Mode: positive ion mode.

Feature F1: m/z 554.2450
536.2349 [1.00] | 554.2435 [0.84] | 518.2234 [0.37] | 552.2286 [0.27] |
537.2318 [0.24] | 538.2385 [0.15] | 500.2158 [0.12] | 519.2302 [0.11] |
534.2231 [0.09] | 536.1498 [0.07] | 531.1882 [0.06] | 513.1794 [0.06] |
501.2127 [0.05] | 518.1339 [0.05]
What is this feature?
Mass differences fit H2O to 536.2349, 2 H2O to 518.2234. Ranked ion formulas (unconfirmed): C27H37N3NaO8+, score 0.09. Elutes at 220 s.

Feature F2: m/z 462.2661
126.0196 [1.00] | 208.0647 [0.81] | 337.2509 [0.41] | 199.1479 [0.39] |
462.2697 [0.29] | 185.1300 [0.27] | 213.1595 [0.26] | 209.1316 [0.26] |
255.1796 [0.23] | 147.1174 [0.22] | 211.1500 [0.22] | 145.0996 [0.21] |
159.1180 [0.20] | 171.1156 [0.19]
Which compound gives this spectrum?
Best ion formula, uncertain: C26H40NO4S+. (p = 0.64). Elutes at 222 s.
Annotated peaks: 462.2697: C26H40NO4S+ (precursor); 337.2509: C24H33O+; 211.1500: C13H23S+; 209.1316: C16H17+; 199.1479: C15H19+; 185.1300: C14H17+; 171.1156: C13H15+; 159.1180: C9H19S+; 147.1174: C11H15+; 145.0996: C11H13+

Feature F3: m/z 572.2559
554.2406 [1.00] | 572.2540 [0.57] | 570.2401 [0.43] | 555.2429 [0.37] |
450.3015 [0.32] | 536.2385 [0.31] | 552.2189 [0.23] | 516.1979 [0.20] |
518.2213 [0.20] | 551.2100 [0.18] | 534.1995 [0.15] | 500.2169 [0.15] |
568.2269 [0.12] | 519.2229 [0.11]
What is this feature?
Mass differences fit H2O to 554.2406, 3 H2O to 518.2213. Elutes at 225 s.

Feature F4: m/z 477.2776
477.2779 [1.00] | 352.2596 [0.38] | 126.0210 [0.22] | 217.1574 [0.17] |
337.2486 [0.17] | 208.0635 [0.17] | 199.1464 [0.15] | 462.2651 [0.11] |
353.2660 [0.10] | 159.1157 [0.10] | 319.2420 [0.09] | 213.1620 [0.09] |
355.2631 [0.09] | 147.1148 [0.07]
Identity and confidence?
Ranked ion formulas (unconfirmed): C26H41N2O4S+, score 0.21. Elutes at 230 s.

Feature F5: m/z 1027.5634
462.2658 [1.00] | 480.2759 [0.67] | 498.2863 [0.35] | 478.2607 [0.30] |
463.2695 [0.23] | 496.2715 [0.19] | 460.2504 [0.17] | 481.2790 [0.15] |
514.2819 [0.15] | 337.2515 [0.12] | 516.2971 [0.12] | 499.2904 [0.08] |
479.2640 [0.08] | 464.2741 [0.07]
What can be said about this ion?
Best ion formula, uncertain: C52H87N2O14S2+. Likely class: Steroids and steroid derivatives. (p = 0.62). Elutes at 233 s.

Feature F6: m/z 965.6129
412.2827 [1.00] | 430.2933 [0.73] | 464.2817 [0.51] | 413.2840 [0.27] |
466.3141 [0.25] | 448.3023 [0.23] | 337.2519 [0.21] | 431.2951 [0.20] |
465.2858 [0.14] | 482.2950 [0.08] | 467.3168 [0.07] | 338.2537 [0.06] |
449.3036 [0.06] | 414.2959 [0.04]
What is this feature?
Best ion formula, uncertain: C53H86N2NaO12+. Another ion of the same compound would help confirm this. (p = 0.56). Elutes at 271 s.
Annotated peaks: 482.2950: C22H44NO10+; 337.2519: C24H33O+

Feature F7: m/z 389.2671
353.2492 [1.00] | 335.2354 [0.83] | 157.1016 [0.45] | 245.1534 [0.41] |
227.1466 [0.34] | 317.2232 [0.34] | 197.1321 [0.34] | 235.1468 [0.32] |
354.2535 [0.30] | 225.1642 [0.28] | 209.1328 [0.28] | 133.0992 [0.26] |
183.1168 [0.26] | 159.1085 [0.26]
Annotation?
Composition C24H37O4+; not identified further. Likely class: Steroids and steroid derivatives. (p = 1.00). Elutes at 280 s.
Annotated peaks: 335.2354: C24H31O+ loss of 3 H2O; 317.2232: C24H29+ loss of H8O4; 245.1534: C16H21O2+; 225.1642: C17H21+; 209.1328: C16H17+; 197.1321: C15H17+; 183.1168: C14H15+; 157.1016: C12H13+; 133.0992: C10H13+

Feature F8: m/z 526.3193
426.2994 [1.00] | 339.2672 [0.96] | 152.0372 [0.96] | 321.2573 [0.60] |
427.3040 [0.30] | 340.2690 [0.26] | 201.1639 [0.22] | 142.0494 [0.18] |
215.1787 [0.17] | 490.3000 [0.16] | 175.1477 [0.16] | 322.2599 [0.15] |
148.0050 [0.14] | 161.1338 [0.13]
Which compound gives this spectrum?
Best ion formula, uncertain: C28H48NO6S+. (p = 0.67). Elutes at 284 s.
Annotated peaks: 490.3000: C28H44NO4S+ loss of 2 H2O; 321.2573: C21H37S+; 215.1787: C16H23+; 201.1639: C15H21+; 175.1477: C13H19+; 161.1338: C9H21S+; 152.0372: C4H10NO3S+; 148.0050: C4H6NO3S+; 142.0494: C6H8NO3+
Possible structures for C28H47NO6S [M+H]+ (probability): 10% CC(CCC(=O)NC(CS(C)=O)C(=O)O)C1CCC2C3CCC4CC(O)CCC4(C)C3CC(O)C12C (in silico); 90% not listed

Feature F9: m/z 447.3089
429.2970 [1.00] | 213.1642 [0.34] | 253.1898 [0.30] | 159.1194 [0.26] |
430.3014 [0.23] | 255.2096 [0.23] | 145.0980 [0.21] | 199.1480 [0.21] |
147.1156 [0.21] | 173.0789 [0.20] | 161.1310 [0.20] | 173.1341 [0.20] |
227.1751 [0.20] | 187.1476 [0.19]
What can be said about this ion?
Ion C27H43O5+, likely [M+H-2H2O]+ of C27H46O7; structure open. Likely class: Steroids and steroid derivatives. (p = 0.85). Elutes at 286 s.
Annotated peaks: 429.2970: C27H41O4+ loss of H2O; 255.2096: C19H27+; 213.1642: C16H21+; 199.1480: C15H19+; 187.1476: C14H19+; 173.0789: C8H13O4+; 161.1310: C12H17+; 147.1156: C11H15+

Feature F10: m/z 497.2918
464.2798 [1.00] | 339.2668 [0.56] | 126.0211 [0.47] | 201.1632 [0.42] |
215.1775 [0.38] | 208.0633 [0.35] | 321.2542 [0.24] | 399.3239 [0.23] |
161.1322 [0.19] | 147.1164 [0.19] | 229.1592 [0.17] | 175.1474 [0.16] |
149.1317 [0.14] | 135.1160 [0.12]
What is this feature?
Ion C27H45O6S+, likely [M+H-2H2O]+ of C27H48O8S; structure open. Likely class: Steroids and steroid derivatives. This scan alone may not settle the call. (p = 0.78). Elutes at 287 s.
Annotated peaks: 399.3239: C27H43O2+ loss of H2O4S; 339.2668: C24H35O+; 321.2542: C24H33+; 215.1775: C16H23+; 201.1632: C15H21+; 175.1474: C13H19+; 161.1322: C12H17+; 149.1317: C11H17+; 147.1164: C11H15+; 135.1160: C10H15+
Possible structures for C27H48O8S [M+H-2H2O]+ (probability): 4% CC(COS(=O)(=O)O)C(O)CCC(C)C1CCC2C3C(O)CC4CC(O)CCC4(C)C3CC(O)C12C; 4% CC(CO)C(CCC(C)C1CCC2C3C(O)CC4CC(O)CCC4(C)C3CC(O)C12C)OS(=O)(=O)O (in silico); 3% 5b-Cyprinol sulfate, CC(CCCC(CO)COS(=O)(=O)O)C1CCC2C3C(O)CC4CC(O)CCC4(C)C3CC(O)C12C; 89% not listed

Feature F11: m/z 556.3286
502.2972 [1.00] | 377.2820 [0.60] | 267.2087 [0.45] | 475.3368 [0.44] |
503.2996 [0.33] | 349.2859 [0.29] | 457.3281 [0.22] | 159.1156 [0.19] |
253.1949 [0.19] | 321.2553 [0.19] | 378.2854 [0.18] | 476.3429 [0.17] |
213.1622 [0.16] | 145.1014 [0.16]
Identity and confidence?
Tentatively CC(CCC(O)C(C)C(=O)NCCS(=O)(=O)O)C1CCC2C3C(O)CC4CC(O)CCC4(C)C3CC(O)C12C or a related isomer (C29H51NO8S, [M+H-H2O]+). This scan alone may not settle the call. (p = 0.59). Elutes at 288 s.
Annotated peaks: 502.2972: C29H44NO4S+ loss of 3 H2O; 475.3368: C29H47O5+ loss of H3NO2S; 457.3281: C29H45O4+ loss of H5NO3S; 349.2859: C26H37+; 267.2087: C20H27+; 253.1949: C19H25+; 213.1622: C16H21+; 159.1156: C12H15+; 145.1014: C11H13+

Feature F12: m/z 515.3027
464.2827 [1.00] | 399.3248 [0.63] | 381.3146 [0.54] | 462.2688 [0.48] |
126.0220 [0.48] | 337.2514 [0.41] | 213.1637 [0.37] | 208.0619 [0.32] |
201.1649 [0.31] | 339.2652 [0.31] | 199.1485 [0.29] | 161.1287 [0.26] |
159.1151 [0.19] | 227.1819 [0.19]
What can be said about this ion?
Composition C27H47O7S+; not identified further. Likely class: Steroids and steroid derivatives. (p = 1.00). Elutes at 288 s.
Annotated peaks: 399.3248: C24H47O2S+; 381.3146: C24H45OS+; 339.2652: C24H35O+; 227.1819: C14H27S+; 213.1637: C16H21+; 201.1649: C12H25S+; 199.1485: C15H19+; 159.1151: C12H15+

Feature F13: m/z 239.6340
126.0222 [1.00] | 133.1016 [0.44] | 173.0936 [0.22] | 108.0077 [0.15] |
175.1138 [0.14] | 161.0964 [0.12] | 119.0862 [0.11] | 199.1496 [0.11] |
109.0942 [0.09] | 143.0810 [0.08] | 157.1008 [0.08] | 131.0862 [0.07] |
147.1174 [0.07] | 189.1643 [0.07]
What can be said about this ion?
Unassigned. Elutes at 290 s.

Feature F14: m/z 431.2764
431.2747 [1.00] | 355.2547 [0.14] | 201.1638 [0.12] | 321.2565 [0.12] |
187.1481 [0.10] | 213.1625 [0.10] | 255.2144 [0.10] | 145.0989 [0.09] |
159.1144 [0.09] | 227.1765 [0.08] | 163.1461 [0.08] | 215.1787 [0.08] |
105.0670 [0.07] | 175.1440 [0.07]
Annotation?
Best ion formula, uncertain: C24H40NaO5+. (p = 0.82). Elutes at 299 s.
Annotated peaks: 431.2747: C24H40NaO5+ (precursor); 215.1787: C16H23+; 213.1625: C16H21+; 201.1638: C15H21+; 187.1481: C14H19+

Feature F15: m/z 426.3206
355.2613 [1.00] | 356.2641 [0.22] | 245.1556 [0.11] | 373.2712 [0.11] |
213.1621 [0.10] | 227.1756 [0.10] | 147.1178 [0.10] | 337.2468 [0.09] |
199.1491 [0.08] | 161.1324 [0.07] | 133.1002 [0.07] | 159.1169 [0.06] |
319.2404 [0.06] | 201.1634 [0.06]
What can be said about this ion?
Tentatively cholic acid, CC(CCC(=O)O)C1CCC2C3C(O)CC4CC(O)CCC4(C)C3CC(O)C12C or a related isomer (C24H40O5, [M+NH4]+). This scan alone may not settle the call. (p = 0.54). Elutes at 299 s.
Annotated peaks: 373.2712: C24H37O3+ loss of 2 H2O + NH3; 355.2613: C24H35O2+ loss of H9NO3; 213.1621: C16H21+; 201.1634: C15H21+; 161.1324: C12H17+; 159.1169: C12H15+; 133.1002: C10H13+
Possible structures for C24H40O5 [M+NH4]+ (probability): 25% Muricholic acid, CC(CCC(=O)O)C1CCC2C3C(O)C(O)C4CC(O)CCC4(C)C3CCC12C; 12% cholic acid, CC(CCC(=O)O)C1CCC2C3C(O)CC4CC(O)CCC4(C)C3CC(O)C12C; 4% CC(CCC(=O)O)C1CC(O)C2C3CCC4CC(O)CCC4(C)C3C(O)CC12C; 59% not listed

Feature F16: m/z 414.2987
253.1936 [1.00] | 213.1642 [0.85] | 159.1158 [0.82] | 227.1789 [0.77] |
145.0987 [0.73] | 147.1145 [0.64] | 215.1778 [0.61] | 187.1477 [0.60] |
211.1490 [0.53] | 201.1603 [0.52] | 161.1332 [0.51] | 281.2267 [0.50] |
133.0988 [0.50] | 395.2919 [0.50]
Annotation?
Tentatively glycodeoxycholic acid, CC(CCC(=O)NCC(=O)O)C1CCC2C3CCC4CC(O)CCC4(C)C3CC(O)C12C (C26H43NO5, [M+H-2H2O]+). This scan alone may not settle the call. (p = 0.51). Elutes at 301 s.
Annotated peaks: 281.2267: C21H29+; 253.1936: C19H25+; 227.1789: C17H23+; 215.1778: C16H23+; 213.1642: C16H21+; 211.1490: C16H19+; 187.1477: C14H19+; 159.1158: C12H15+
Possible structures for C26H43NO5 [M+H-2H2O]+ (probability): 51% glycodeoxycholic acid, CC(CCC(=O)NCC(=O)O)C1CCC2C3CCC4CC(O)CCC4(C)C3CC(O)C12C; 6% Glycoursodeoxycholic acid, CC(CCC(=O)NCC(=O)O)C1CCC2C3C(O)CC4CC(O)CCC4(C)C3CCC12C; 43% not listed

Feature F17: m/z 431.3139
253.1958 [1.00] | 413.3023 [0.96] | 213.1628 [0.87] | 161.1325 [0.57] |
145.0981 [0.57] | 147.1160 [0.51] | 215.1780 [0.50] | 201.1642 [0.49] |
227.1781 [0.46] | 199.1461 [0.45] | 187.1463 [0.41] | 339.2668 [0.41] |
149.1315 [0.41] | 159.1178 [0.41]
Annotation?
Composition C27H43O4+; not identified further. This scan alone may not settle the call. (p = 0.94). Elutes at 304 s.
Annotated peaks: 413.3023: C27H41O3+ loss of H2O; 339.2668: C24H35O+ loss of C3H8O3; 253.1958: C19H25+; 227.1781: C17H23+; 215.1780: C16H23+; 213.1628: C16H21+; 201.1642: C15H21+; 199.1461: C15H19+; 187.1463: C14H19+; 161.1325: C12H17+; 149.1315: C11H17+; 147.1160: C11H15+

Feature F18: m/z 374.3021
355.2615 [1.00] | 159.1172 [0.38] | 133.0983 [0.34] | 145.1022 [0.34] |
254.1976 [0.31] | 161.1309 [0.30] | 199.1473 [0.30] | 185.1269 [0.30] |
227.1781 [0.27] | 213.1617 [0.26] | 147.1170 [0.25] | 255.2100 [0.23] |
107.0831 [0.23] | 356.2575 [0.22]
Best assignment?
Best ion formula, uncertain: C24H40NO2+. Another ion of the same compound would help confirm this. (p = 0.85). Elutes at 306 s.
Annotated peaks: 255.2100: C19H27+; 227.1781: C17H23+; 213.1617: C16H21+; 199.1473: C15H19+; 161.1309: C12H17+; 159.1172: C12H15+; 147.1170: C11H15+

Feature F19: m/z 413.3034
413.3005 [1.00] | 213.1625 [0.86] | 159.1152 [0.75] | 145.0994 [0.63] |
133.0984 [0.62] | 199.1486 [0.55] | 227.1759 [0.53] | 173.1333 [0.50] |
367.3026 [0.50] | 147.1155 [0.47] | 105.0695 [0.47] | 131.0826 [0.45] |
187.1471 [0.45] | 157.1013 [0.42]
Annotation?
Ion C27H41O3+, likely [M+H-2H2O]+ of C27H44O5; structure open. Likely class: Steroids and steroid derivatives. (p = 0.71). Elutes at 308 s.
Annotated peaks: 413.3005: C27H41O3+ (precursor); 213.1625: C16H21+; 199.1486: C15H19+; 187.1471: C14H19+; 159.1152: C12H15+; 157.1013: C12H13+; 147.1155: C11H15+; 145.0994: C11H13+; 105.0695: C8H9+

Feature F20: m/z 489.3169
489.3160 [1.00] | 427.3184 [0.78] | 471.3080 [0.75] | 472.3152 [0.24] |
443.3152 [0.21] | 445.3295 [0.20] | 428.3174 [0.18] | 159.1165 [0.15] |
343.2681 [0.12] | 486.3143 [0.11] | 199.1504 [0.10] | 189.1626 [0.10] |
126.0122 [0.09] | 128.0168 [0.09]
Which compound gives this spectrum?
Ion C27H46NaO6+, likely [M+Na]+ of C27H46O6; structure open. Likely class: Steroids and steroid derivatives. This scan alone may not settle the call. (p = 0.92). Elutes at 308 s.
Annotated peaks: 489.3160: C27H46NaO6+ (precursor); 471.3080: C27H44NaO5+ loss of H2O; 445.3295: C26H46NaO4+ loss of CO2; 427.3184: C26H44NaO3+ loss of CH2O3; 189.1626: C14H21+; 159.1165: C12H15+
Possible structures for C27H46O6 [M+Na]+ (probability): 7% CC(CCC(O)C(C)C(=O)O)C1CCC2C3C(O)CC4CC(O)CCC4(C)C3CC(O)C12C; 5% CC(CCCC(C)(O)C(=O)O)C1CCC2C3C(O)CC4CC(O)CCC4(C)C3CC(O)C12C; 88% not listed

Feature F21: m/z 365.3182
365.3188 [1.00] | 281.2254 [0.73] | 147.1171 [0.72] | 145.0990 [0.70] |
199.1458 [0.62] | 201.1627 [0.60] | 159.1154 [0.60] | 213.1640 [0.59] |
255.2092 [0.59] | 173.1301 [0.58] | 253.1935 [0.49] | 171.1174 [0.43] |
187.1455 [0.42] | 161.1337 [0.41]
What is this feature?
Best ion formula, uncertain: C27H41+. (p = 0.79). Elutes at 319 s.
Annotated peaks: 365.3188: C27H41+ (precursor); 281.2254: C21H29+ loss of C6H12; 255.2092: C19H27+; 253.1935: C19H25+; 213.1640: C16H21+; 201.1627: C15H21+; 199.1458: C15H19+; 187.1455: C14H19+; 173.1301: C13H17+; 171.1174: C13H15+; 159.1154: C12H15+; 147.1171: C11H15+; 145.0990: C11H13+

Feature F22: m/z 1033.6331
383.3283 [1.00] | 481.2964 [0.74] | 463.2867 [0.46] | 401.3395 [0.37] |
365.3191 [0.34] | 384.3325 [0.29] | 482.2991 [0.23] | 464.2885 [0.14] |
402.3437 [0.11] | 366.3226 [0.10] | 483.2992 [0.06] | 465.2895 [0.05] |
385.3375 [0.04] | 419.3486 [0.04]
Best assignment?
Best ion formula, uncertain: C54H97O14S2+. (p = 0.57). Elutes at 320 s.
Annotated peaks: 383.3283: C27H43O+

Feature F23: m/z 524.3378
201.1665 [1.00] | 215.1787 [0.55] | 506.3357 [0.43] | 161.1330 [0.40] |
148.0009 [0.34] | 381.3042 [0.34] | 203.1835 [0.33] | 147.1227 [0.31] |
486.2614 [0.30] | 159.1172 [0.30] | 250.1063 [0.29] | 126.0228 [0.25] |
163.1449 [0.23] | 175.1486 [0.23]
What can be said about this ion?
Best ion formula, uncertain: C29H50NO5S+. (p = 0.56). Elutes at 322 s.
Annotated peaks: 250.1063: C13H16NO4+; 215.1787: C16H23+; 203.1835: C12H27S+; 201.1665: C12H25S+; 175.1486: C13H19+; 161.1330: C12H17+; 159.1172: C12H15+; 126.0228: C2H8NO3S+

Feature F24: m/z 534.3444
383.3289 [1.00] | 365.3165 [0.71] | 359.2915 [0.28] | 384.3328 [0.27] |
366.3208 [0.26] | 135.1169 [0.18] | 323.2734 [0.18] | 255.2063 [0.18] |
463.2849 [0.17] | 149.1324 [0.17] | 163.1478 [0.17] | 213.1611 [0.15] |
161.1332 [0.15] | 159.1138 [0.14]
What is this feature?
Best ion formula, uncertain: C27H52NO7S+. (p = 0.69). Elutes at 322 s.
Annotated peaks: 463.2849: C27H43O4S+ loss of H9NO3; 383.3289: C24H47OS+; 359.2915: C24H39O2+; 213.1611: C16H21+; 163.1478: C12H19+; 149.1324: C11H17+; 135.1169: C10H15+

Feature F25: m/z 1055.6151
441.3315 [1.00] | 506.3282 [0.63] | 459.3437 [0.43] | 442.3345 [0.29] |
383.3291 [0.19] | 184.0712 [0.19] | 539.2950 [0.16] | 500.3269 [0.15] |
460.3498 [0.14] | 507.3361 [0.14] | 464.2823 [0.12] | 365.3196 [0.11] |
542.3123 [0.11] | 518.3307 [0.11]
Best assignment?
Ion C54H96NaO14S2+, likely [2M+Na]+ of C27H48O7S; structure open. Likely class: Steroids and steroid derivatives. Another ion of the same compound would help confirm this. (p = 0.86). Elutes at 326 s.
Annotated peaks: 507.3361: C26H51O7S+

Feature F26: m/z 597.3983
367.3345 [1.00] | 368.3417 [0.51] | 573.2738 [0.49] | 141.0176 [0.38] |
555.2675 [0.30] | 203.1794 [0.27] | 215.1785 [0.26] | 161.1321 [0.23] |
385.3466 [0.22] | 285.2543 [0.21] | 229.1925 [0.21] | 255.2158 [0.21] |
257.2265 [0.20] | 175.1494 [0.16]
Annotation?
Ion C33H57O9+, likely [M+H]+ of C33H56O9; structure open. This scan alone may not settle the call. (p = 0.80). Elutes at 330 s.
Annotated peaks: 385.3466: C27H45O+; 367.3345: C27H43+; 285.2543: C21H33+; 257.2265: C19H29+; 229.1925: C17H25+; 215.1785: C16H23+; 203.1794: C15H23+; 161.1321: C12H17+; 141.0176: C6H5O4+

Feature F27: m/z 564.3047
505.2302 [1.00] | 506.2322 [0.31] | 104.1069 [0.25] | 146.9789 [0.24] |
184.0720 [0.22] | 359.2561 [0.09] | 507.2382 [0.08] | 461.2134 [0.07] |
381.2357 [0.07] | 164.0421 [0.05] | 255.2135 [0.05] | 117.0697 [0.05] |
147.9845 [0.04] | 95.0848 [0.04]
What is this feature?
A weak lead: LPC 20:5, C28H48NO7P, [M+Na]+. (p = 0.70). Elutes at 332 s.
Annotated peaks: 505.2302: C25H39NaO7P+ loss of C3H9N; 117.0697: C9H9+; 104.1069: C5H14NO+; 95.0848: C7H11+

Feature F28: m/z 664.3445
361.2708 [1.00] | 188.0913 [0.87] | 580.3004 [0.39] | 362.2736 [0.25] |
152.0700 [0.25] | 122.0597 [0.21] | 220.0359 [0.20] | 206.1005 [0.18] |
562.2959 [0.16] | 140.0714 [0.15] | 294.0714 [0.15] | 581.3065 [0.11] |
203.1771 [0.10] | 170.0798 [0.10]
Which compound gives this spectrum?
Ion C31H55NO12P+, likely [M+H]+ of C31H54NO12P; structure open. (p = 0.81). Elutes at 335 s.
Annotated peaks: 580.3004: C30H47NO8P+ loss of CH8O4; 361.2708: C23H37O3+; 294.0714: C10H17NO7P+; 220.0359: C7H11NO5P+; 206.1005: C8H16NO5+; 203.1771: C15H23+; 188.0913: C8H14NO4+; 170.0798: C8H12NO3+; 152.0700: C8H10NO2+; 122.0597: C7H8NO+
Possible structures for C31H54NO12P [M+H]+ (probability): 13% CCCCCC=CCC=CCC=CCC=CCCCC(=O)OC(CO)COP(=O)(O)OCCNCC1(O)OCC(O)C(O)C1O (in silico); 6% CCCCCC=CCC=CCC=CCC=CCCCC(=O)OCC(O)COP(=O)(O)OCCNCC1(O)OCC(O)C(O)C1O (in silico); 81% not listed

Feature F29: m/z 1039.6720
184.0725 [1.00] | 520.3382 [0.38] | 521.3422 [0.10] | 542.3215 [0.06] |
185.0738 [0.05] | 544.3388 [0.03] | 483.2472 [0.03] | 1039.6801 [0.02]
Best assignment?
Best ion formula, uncertain: C52H101N2O14P2+. (p = 0.78). Elutes at 340 s.
Annotated peaks: 184.0725: C5H15NO4P+

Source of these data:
Source given for the study: animalia
Instrument: maXis
Preparation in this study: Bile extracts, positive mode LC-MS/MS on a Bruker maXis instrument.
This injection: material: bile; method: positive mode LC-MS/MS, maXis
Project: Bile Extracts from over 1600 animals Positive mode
Tags: Bile Acids, Animals, Bile Salts
Repository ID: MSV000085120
